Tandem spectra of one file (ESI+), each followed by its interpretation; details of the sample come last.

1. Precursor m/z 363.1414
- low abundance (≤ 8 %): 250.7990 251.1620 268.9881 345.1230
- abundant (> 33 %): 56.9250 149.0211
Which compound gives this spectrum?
Tentative composition C17H24NaO7+. (p = 0.51). It comes off at 3492 s.
Peaks:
- 149.0211 C6H6NaO3+

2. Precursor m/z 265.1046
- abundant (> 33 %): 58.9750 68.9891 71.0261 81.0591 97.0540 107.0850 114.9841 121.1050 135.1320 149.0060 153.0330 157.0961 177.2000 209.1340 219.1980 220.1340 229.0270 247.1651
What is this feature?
Unassigned. It comes off at 3492 s.

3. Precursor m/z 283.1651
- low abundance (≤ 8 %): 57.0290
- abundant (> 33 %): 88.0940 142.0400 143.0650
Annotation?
Tentative composition C14H23N2O4+. A better scan would help confirm this. Much of the strong signal is not assigned to this ion. It comes off at 3493 s.

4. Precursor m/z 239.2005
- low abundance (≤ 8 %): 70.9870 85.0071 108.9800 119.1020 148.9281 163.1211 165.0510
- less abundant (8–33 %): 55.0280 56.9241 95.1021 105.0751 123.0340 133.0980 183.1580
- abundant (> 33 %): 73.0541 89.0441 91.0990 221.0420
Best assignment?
Tentative composition C15H27O2+. Much of the strong signal is not assigned to this ion. It comes off at 3493 s.

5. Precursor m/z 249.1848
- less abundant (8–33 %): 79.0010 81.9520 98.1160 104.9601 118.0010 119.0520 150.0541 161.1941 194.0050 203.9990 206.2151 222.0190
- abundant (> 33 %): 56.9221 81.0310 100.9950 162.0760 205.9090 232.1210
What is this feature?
Tentative composition C16H25O2+. A better scan would help confirm this. Much of the strong signal is not assigned to this ion. It comes off at 3493 s.

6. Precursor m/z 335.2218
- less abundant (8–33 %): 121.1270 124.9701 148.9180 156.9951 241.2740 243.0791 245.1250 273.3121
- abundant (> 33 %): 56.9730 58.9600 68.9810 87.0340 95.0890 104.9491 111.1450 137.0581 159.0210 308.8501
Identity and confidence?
Tentative composition C20H31O4+. Much of the strong signal is not assigned to this ion. It comes off at 3493 s.

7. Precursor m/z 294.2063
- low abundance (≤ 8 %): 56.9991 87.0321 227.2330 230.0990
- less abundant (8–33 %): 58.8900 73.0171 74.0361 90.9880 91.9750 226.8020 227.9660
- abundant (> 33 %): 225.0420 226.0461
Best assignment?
Tentative composition C17H28NO3+. Much of the strong signal is not assigned to this ion. It comes off at 3493 s.

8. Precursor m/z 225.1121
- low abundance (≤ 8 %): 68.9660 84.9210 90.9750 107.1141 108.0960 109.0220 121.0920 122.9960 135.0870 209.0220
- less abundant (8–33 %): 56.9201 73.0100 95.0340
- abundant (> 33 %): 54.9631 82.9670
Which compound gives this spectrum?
Composition C12H17O4+; not identified further. A better scan would help confirm this. Much of the strong signal is not assigned to this ion. It comes off at 3493 s.

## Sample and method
Species: Homo sapiens
MS platform: Orbitrap Eclipse
This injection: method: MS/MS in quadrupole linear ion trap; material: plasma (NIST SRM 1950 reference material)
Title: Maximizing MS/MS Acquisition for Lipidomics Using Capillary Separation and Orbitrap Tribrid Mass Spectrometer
Tags: lipidomics, nanoLC, tribrid instrument
Accession: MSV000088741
